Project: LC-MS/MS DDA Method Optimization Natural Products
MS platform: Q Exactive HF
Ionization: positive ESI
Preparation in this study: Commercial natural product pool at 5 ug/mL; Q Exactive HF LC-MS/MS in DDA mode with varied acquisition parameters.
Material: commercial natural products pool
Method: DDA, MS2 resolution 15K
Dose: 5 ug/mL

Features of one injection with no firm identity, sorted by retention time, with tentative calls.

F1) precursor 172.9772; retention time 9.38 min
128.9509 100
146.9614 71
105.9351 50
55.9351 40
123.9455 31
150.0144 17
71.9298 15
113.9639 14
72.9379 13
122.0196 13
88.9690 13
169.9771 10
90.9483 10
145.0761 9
Reads as inorganic or metal-containing ion. Confidence 0.80.

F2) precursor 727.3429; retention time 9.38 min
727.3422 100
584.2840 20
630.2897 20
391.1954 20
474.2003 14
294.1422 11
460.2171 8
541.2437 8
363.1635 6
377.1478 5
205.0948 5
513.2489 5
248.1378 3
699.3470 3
Tentatively Antibiotic A-54556B, CC=CC=CC=CC(=O)NC(Cc1ccccc1)C(=O)NC1COC(=O)C2CCCN2C(=O)C(C)NC(=O)C(C)N(C)C(=O)C2CCCN2C1=O or a related isomer (C37H48N6O8, [M+Na]+). Likely class: Peptidomimetics. Confidence 0.62.
Ranked candidates for C37H48N6O8 [M+Na]+: 0.62 Antibiotic A-54556B, CC=CC=CC=CC(=O)NC(Cc1ccccc1)C(=O)NC1COC(=O)C2CCCN2C(=O)C(C)NC(=O)C(C)N(C)C(=O)C2CCCN2C1=O; 0.38 not listed
Annotated peaks: 205.0948 = C9H14N2NaO2+; 248.1378 = C11H19N3NaO2+; 460.2171 = C20H31N5NaO6+; 584.2840 = C31H39N5NaO5+; 630.2897 = C32H41N5NaO7+; 699.3470 = C36H48N6NaO7+; 727.3422 = C37H48N6NaO8+ (precursor)

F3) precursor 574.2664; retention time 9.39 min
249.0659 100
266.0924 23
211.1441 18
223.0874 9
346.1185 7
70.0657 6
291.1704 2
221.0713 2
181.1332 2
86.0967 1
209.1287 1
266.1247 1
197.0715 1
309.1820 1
Best ion formula, uncertain: C31H36N5O6+. Confidence 0.50.
Annotated peaks: 70.0657 = C4H8N+; 211.1441 = C11H19N2O2+; 223.0874 = C14H11N2O+; 249.0659 = C15H9N2O2+; 266.0924 = C15H12N3O2+; 346.1185 = C20H16N3O3+

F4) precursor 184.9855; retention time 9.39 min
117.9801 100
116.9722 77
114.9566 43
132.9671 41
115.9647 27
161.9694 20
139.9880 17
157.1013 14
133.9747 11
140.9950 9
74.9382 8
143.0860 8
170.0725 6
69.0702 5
Reads as inorganic or metal-containing ion. Confidence 0.80.

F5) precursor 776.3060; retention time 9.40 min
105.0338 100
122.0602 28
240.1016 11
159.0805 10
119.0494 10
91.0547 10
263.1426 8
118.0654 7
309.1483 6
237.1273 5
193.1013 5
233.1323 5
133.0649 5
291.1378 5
Best ion formula, uncertain: C45H46NO11+. Confidence 0.74.
Ranked candidates: 0.14 CC(=O)OC1C2=C(C)C(OC(=O)C(O)C(NC(=O)c3ccccc3)c3ccccc3)CC(O)(C(OC(=O)c3ccccc3)c3ccccc3C1OC(C)=O)C2(C)C as [M+H]+; 0.07 C=C1C2=CC(=O)C3(C)C(O)CC4OCC4(OC(C)=O)C3C(OC(=O)c3ccccc3)C(O)(CC1OC(=O)C(O)C(NC(=O)c1ccccc1)c1ccccc1)C2(C)C as [M+H-H2O]+; 0.79 not listed
Annotated peaks: 91.0547 = C7H7+; 105.0338 = C7H5O+; 118.0654 = C8H8N+; 119.0494 = C8H7O+; 122.0602 = C7H8NO+; 133.0649 = C9H9O+; 159.0805 = C11H11O+; 193.1013 = C15H13+; 233.1323 = C18H17+; 237.1273 = C17H17O+; 240.1016 = C15H14NO2+; 263.1426 = C19H19O+; 291.1378 = C20H19O2+; 309.1483 = C20H21O3+

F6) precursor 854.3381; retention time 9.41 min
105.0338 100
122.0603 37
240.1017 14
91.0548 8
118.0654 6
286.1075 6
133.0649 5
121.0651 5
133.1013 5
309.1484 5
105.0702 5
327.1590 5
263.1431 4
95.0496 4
Tentatively Paclitaxel, CC(=O)OC1C(=O)C2(C)C(O)CC3OCC3(OC(C)=O)C2C(OC(=O)c2ccccc2)C2(O)CC(OC(=O)C(O)C(NC(=O)c3ccccc3)c3ccccc3)C(C)=C1C2(C)C (C47H51NO14, [M+H]+). Likely class: Prenol lipids. Confidence 0.53.
Ranked candidates for C47H51NO14 [M+H]+: 0.53 Paclitaxel, CC(=O)OC1C(=O)C2(C)C(O)CC3OCC3(OC(C)=O)C2C(OC(=O)c2ccccc2)C2(O)CC(OC(=O)C(O)C(NC(=O)c3ccccc3)c3ccccc3)C(C)=C1C2(C)C; 0.05 CC(=O)OC1C(=O)C2(C)C(O)CC3OCC3(OC(=O)c3ccccc3)C2C(OC(C)=O)C2(O)CC(OC(=O)C(O)C(NC(=O)c3ccccc3)c3ccccc3)C(C)=C1C2(C)C; 0.42 not listed
Annotated peaks: 91.0548 = C7H7+; 105.0338 = C7H5O+; 105.0702 = C8H9+; 118.0654 = C8H8N+; 121.0651 = C8H9O+; 122.0603 = C7H8NO+; 133.0649 = C9H9O+; 133.1013 = C10H13+; 240.1017 = C15H14NO2+; 263.1431 = C19H19O+; 286.1075 = C16H16NO4+; 309.1484 = C20H21O3+; 327.1590 = C20H23O4+

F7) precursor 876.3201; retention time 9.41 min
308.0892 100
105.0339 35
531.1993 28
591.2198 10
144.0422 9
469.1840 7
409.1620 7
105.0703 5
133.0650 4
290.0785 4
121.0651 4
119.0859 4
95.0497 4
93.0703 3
Tentatively Paclitaxel, CC(=O)OC1C(=O)C2(C)C(O)CC3OCC3(OC(C)=O)C2C(OC(=O)c2ccccc2)C2(O)CC(OC(=O)C(O)C(NC(=O)c3ccccc3)c3ccccc3)C(C)=C1C2(C)C (C47H51NO14, [M+Na]+). Likely class: Prenol lipids. Confidence 0.56.
Ranked candidates for C47H51NO14 [M+Na]+: 0.56 Paclitaxel, CC(=O)OC1C(=O)C2(C)C(O)CC3OCC3(OC(C)=O)C2C(OC(=O)c2ccccc2)C2(O)CC(OC(=O)C(O)C(NC(=O)c3ccccc3)c3ccccc3)C(C)=C1C2(C)C; 0.05 CC(=O)OC1C(=O)C2(C)C(O)CC3OCC3(OC(=O)c3ccccc3)C2C(OC(C)=O)C2(O)CC(OC(=O)C(O)C(NC(=O)c3ccccc3)c3ccccc3)C(C)=C1C2(C)C; 0.04 CC(=O)OC1C(=O)C2(C)C(O)CC(OC(C)=O)C3(CO3)C2C(OC(=O)c2ccccc2)C2(O)CC(OC(=O)C(O)C(NC(=O)c3ccccc3)c3ccccc3)C(C)=C1C2(C)C; 0.35 not listed
Annotated peaks: 105.0339 = C7H5O+; 105.0703 = C8H9+; 133.0650 = C9H9O+; 144.0422 = C7H7NNaO+; 308.0892 = C16H15NNaO4+; 409.1620 = C22H26NaO6+; 469.1840 = C24H30NaO8+; 531.1993 = C29H32NaO8+; 591.2198 = C31H36NaO10+

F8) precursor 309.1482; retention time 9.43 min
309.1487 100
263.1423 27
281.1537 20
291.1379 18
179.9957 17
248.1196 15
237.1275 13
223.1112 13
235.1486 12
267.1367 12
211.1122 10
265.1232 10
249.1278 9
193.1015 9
Ion formula C20H21O3+; adduct and structure open. Confidence 1.00.
Annotated peaks: 193.1015 = C15H13+; 211.1122 = C15H15O+; 223.1112 = C16H15O+; 235.1486 = C18H19+; 237.1275 = C17H17O+; 248.1196 = C18H16O+•; 249.1278 = C18H17O+; 265.1232 = C18H17O2+; 281.1537 = C19H21O2+; 291.1379 = C20H19O2+; 309.1487 = C20H21O3+ (precursor)

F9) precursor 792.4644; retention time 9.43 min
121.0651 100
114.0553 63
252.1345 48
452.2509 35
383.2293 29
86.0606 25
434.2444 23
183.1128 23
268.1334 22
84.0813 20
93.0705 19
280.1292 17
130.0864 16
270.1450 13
Small ions: 130.0864 C6H12NO2+, 121.0651 C8H9O+, 114.0553 C5H8NO2+, 93.0705 C7H9+, 86.0606 C4H8NO+, 84.0813 C5H10N+. No confident formula. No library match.

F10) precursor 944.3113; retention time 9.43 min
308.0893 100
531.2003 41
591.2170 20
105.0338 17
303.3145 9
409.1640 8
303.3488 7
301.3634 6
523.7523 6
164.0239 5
Best ion formula, uncertain: C48H50F3NNaO14+. Confidence 0.71.
Ranked candidates for C48H50F3NO14 [M+Na]+: 0.28 CC(=O)OC1C(=O)C2(C)C(O)CC3OCC3(OC(C)=O)C2C(OC(=O)c2ccccc2)C2(O)CC(OC(=O)C(O)C(NC(=O)c3ccccc3)c3ccc(C(F)(F)F)cc3)C(C)=C1C2(C)C; 0.03 CC(=O)OC1C(=O)C2(C)C(O)CC3OCC3(OC(C)=O)C2C(OC(=O)c2ccccc2)C2C(O)C(OC(=O)C(O)C(NC(=O)c3ccccc3)c3ccc(C(F)(F)F)cc3)C(C)=C1C2(C)C; 0.69 not listed
Annotated peaks: 105.0338 = C7H5O+

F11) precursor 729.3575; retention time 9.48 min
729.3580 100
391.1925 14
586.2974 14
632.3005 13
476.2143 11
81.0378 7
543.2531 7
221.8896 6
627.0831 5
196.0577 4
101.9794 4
C37H50N6NaO8+; most likely C37H50N6O8 as [M+Na]+. No structure assigned. This scan alone may not settle the call. Confidence 0.82.
Ranked candidates for C37H50N6O8 [M+Na]+: 0.12 CCCC=CC=CC(=O)NC(Cc1ccccc1)C(=O)NC1COC(=O)C2CCCN2C(=O)C(C)NC(=O)C(C)N(C)C(=O)C2CCCN2C1=O (in silico); 0.88 not listed
Annotated peaks: 476.2143 = C22H30N5O7+; 586.2974 = C28H43N4NaO8+•; 729.3580 = C37H50N6NaO8+ (precursor)

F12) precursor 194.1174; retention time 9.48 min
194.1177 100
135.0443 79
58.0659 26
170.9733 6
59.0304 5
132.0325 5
Tentatively (4-carboxyphenyl)methyl-trimethylazanium, C[N+](C)(C)Cc1ccc(C(=O)O)cc1 (C11H16NO2, [M]+). Confidence 0.57.
Ranked candidates for C11H16NO2 [M]+: 0.57 (4-carboxyphenyl)methyl-trimethylazanium, C[N+](C)(C)Cc1ccc(C(=O)O)cc1; 0.06 (3-carboxyphenyl)methyl-trimethylazanium, C[N+](C)(C)Cc1cccc(C(=O)O)c1; 0.37 not listed
Annotated peaks: 58.0659 = C3H8N+; 135.0443 = C8H7O2+; 194.1177 = C11H16NO2+ (precursor)

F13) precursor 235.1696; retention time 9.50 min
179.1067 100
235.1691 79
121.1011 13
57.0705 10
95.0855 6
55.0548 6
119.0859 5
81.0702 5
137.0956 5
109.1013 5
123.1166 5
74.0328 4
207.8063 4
Tentatively 3,5-Ditert-butyl-4-hydroxybenzaldehyde, CC(C)(C)c1cc(C=O)cc(C(C)(C)C)c1O or a related isomer (C15H22O2, [M+H]+). Confidence 0.54.
Ranked candidates for C15H22O2 [M+H]+: 0.41 3,5-Ditert-butyl-4-hydroxybenzaldehyde, CC(C)(C)c1cc(C=O)cc(C(C)(C)C)c1O; 0.06 3,5-Di-tert-butylsalicylaldehyde, CC(C)(C)c1cc(C=O)c(O)c(C(C)(C)C)c1; 0.53 not listed
Annotated peaks: 55.0548 = C4H7+; 57.0705 = C4H9+; 81.0702 = C6H9+; 95.0855 = C7H11+; 109.1013 = C8H13+; 119.0859 = C9H11+; 121.1011 = C9H13+; 123.1166 = C9H15+; 137.0956 = C9H13O+; 179.1067 = C11H15O2+; 235.1691 = C15H23O2+ (precursor)

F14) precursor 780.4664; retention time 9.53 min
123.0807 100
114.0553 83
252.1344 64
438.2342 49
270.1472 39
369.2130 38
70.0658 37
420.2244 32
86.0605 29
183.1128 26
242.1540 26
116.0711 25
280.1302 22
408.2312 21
Small ions: 123.0807 C8H11O+, 116.0711 C5H10NO2+, 114.0553 C5H8NO2+, 86.0605 C4H8NO+, 70.0658 C4H8N+. No confident formula. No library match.

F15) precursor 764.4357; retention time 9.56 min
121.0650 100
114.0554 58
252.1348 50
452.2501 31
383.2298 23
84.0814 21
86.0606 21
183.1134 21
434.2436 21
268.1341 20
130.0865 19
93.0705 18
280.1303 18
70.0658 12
Best ion formula, uncertain: C40H58N7O8+. Confidence 0.56.
Annotated peaks: 70.0658 = C4H8N+; 84.0814 = C5H10N+; 86.0606 = C4H8NO+; 93.0705 = C7H9+; 114.0554 = C5H8NO2+; 121.0650 = C8H9O+; 130.0865 = C6H12NO2+; 183.1134 = C9H15N2O2+; 252.1348 = C12H18N3O3+; 268.1341 = C17H18NO2+; 383.2298 = C18H31N4O5+; 434.2436 = C26H32N3O3+; 452.2501 = C21H34N5O6+

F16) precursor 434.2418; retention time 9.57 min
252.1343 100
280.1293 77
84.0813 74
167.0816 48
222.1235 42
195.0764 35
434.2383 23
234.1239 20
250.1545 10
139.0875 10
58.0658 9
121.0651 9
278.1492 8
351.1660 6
Best ion formula, uncertain: C21H32N5O5+. Another ion of the same compound would help confirm this. Confidence 0.63.
Annotated peaks: 58.0658 = C3H8N+; 84.0813 = C5H10N+; 121.0651 = C8H9O+; 139.0875 = C7H11N2O+; 167.0816 = C8H11N2O2+; 195.0764 = C9H11N2O3+; 222.1235 = C11H16N3O2+; 234.1239 = C12H16N3O2+; 250.1545 = C13H20N3O2+; 252.1343 = C12H18N3O3+; 278.1492 = C14H20N3O3+; 280.1293 = C13H18N3O4+; 351.1660 = C16H23N4O5+; 434.2383 = C21H32N5O5+ (precursor)

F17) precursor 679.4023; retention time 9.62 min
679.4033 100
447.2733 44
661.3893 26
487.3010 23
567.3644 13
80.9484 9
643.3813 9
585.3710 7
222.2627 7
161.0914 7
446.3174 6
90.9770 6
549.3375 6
Best ion formula, uncertain: C35H60NaO11+. This scan alone may not settle the call.

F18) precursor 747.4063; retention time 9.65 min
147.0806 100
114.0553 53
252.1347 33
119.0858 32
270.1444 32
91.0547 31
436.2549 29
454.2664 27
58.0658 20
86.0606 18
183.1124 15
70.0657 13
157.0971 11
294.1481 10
C40H55N6O8+; most likely C40H54N6O8 as [M+H]+. No structure assigned. Confidence 0.77.
Annotated peaks: 58.0658 = C3H8N+; 70.0657 = C4H8N+; 86.0606 = C4H8NO+; 91.0547 = C7H7+; 114.0553 = C5H8NO2+; 119.0858 = C9H11+; 147.0806 = C10H11O+; 157.0971 = C7H13N2O2+; 183.1124 = C9H15N2O2+; 252.1347 = C12H18N3O3+; 270.1444 = C12H20N3O4+; 294.1481 = C17H18N4O+•; 436.2549 = C21H34N5O5+; 454.2664 = C21H36N5O6+

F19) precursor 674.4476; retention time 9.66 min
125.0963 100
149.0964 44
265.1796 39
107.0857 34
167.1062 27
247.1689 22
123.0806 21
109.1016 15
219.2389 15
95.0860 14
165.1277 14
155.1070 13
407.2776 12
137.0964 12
Tentatively Monensin B, COC(C(C)C(=O)O)C(C)C1OC2(CCC(C)(C3CCC(C)(C4OC(C5OC(O)(CO)C(C)CC5C)CC4C)O3)O2)CC(O)C1C or a related isomer (C35H60O11, [M+NH4]+). Likely class: Fatty Acyls. Confidence 0.52.
Ranked candidates for C35H60O11 [M+NH4]+: 0.24 Monensin B, COC(C(C)C(=O)O)C(C)C1OC2(CCC(C)(C3CCC(C)(C4OC(C5OC(O)(CO)C(C)CC5C)CC4C)O3)O2)CC(O)C1C; 0.05 CCC1(C2OC(C3OC(O)(CO)C(C)CC3C)CC2C)CCC(C2(C)CCC3(CC(O)C(C)C(C(C)C(O)C(C)C(=O)O)O3)O2)O1; 0.71 not listed
Annotated peaks: 95.0860 = C7H11+; 107.0857 = C8H11+; 109.1016 = C8H13+; 123.0806 = C8H11O+; 125.0963 = C8H13O+; 137.0964 = C9H13O+; 149.0964 = C10H13O+; 155.1070 = C9H15O2+; 165.1277 = C11H17O+; 167.1062 = C10H15O2+; 247.1689 = C16H23O2+; 265.1796 = C16H25O3+

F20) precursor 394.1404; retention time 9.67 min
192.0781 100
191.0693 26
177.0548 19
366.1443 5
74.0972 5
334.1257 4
Best ion formula, uncertain: C21H20N3O5+. Confidence 0.59.
Ranked candidates for C21H19N3O5 [M+H]+: 0.18 NC(=O)CCC(NC(=O)C(=O)N1c2ccccc2C=Cc2ccccc21)C(=O)O (in silico); 0.82 not listed
Annotated peaks: 177.0548 = C10H9O3+; 191.0693 = C9H9N3O2+•; 192.0781 = C11H12O3+•; 366.1443 = C20H20N3O4+

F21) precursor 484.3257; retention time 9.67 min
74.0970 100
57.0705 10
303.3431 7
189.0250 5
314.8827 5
Small ions: 74.0970 C4H12N+, 57.0705 C4H9+. No confident formula. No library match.

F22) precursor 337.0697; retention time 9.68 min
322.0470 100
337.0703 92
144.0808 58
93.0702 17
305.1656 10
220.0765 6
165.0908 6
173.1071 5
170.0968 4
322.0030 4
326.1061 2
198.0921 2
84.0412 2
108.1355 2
Small ions: 144.0808 C10H10N+, 93.0702 C7H9+. Formula candidates: C14H14ClN4O4+ (77% of fragment height); C11H17N2O8S+ (69% of fragment height). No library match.

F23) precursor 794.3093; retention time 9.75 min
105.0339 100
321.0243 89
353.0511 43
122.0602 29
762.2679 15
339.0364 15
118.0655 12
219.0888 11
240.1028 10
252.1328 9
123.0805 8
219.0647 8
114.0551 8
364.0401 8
Small ions: 123.0805 C8H11O+, 122.0602 C7H8NO+, 118.0655 C8H8N+, 114.0551 C5H8NO2+. No confident formula. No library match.

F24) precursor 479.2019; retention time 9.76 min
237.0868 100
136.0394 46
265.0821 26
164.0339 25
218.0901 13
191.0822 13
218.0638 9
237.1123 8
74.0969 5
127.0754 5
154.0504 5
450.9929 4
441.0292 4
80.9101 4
C23H31N2O9+; most likely C23H30N2O9 as [M+H]+. No structure assigned. Likely class: Benzene and substituted derivatives. Confidence 0.96.
Ranked candidates for C23H30N2O9 [M+H]+: 0.08 Antimycin A6a, CCC1C(=O)OC(C)C(NC(=O)c2cccc(NC=O)c2O)C(=O)OC(C)C1OC(=O)C(C)C; 0.04 CC(C)CC(=O)OC1C(C)OC(=O)C(NC(=O)c2cccc(NC=O)c2O)C(C)OC(=O)C1C; 0.88 not listed
Annotated peaks: 74.0969 = C4H12N+; 127.0754 = C7H11O2+; 136.0394 = C7H6NO2+; 154.0504 = C7H8NO3+; 164.0339 = C8H6NO3+; 191.0822 = C10H11N2O2+; 237.0868 = C11H13N2O4+; 237.1123 = C13H17O4+; 265.0821 = C12H13N2O5+

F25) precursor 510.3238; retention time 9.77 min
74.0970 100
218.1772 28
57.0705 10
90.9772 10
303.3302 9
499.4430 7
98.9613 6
Small ions: 74.0970 C4H12N+, 57.0705 C4H9+. No confident formula. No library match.

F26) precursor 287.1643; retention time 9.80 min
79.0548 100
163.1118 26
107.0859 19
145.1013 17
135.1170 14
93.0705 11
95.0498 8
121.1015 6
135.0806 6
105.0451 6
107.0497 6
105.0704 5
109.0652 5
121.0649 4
Best ion formula, uncertain: C18H23O3+. The call may need more than this one scan. Confidence 0.66.
Annotated peaks: 79.0548 = C6H7+; 93.0705 = C7H9+; 95.0498 = C6H7O+; 105.0704 = C8H9+; 107.0497 = C7H7O+; 107.0859 = C8H11+; 109.0652 = C7H9O+; 121.0649 = C8H9O+; 121.1015 = C9H13+; 135.0806 = C9H11O+; 135.1170 = C10H15+; 145.1013 = C11H13+; 163.1118 = C11H15O+

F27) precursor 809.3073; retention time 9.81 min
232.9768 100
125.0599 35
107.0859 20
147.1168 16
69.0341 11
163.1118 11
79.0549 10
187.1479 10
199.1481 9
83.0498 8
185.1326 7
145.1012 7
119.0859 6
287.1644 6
Tentatively CCc1c(Cl)c(O)c(Cl)c(O)c1C(=O)OC1C(C)OC(OCC2=CC=CCC(O)C(C)=CC(CC)C=C(C)C=C(C)C3CC(OC2=O)C(C)O3)C(OC)C1O or a related isomer (C41H54Cl2O12, [M+H]+). Confidence 0.51.
Ranked candidates: 0.30 CCc1c(Cl)c(O)c(Cl)c(O)c1C(=O)OC1C(C)OC(OCC2=CC=CCC(O)C(C)=CC(CC)C(O)C(C)=CC(C)=CCC(C(C)O)OC2=O)C(OC)C1O as [M+H-H2O]+; 0.10 CCc1c(Cl)c(O)c(Cl)c(O)c1C(=O)OC1C(C)OC(OCC2=CC=CCC(O)C(C)=CC(CC)C=C(C)C=C(C)C3CC(OC2=O)C(C)O3)C(OC)C1O as [M+H]+; 0.60 not listed
Annotated peaks: 69.0341 = C4H5O+; 79.0549 = C6H7+; 83.0498 = C5H7O+; 107.0859 = C8H11+; 119.0859 = C9H11+; 125.0599 = C7H9O2+; 145.1012 = C11H13+; 147.1168 = C11H15+; 163.1118 = C11H15O+; 185.1326 = C14H17+; 187.1479 = C14H19+; 199.1481 = C15H19+; 232.9768 = C9H7Cl2O3+; 287.1644 = C18H23O3+

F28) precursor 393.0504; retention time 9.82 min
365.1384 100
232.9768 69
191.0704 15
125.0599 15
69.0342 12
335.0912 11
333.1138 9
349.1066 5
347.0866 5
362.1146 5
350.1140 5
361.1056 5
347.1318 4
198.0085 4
Small ions: 125.0599 C7H9O2+, 69.0342 C4H5O+. No confident formula. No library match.

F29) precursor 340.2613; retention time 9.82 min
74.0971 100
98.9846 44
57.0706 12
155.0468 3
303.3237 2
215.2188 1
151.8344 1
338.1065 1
Small ions: 74.0971 C4H12N+, 57.0706 C4H9+. No confident formula. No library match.
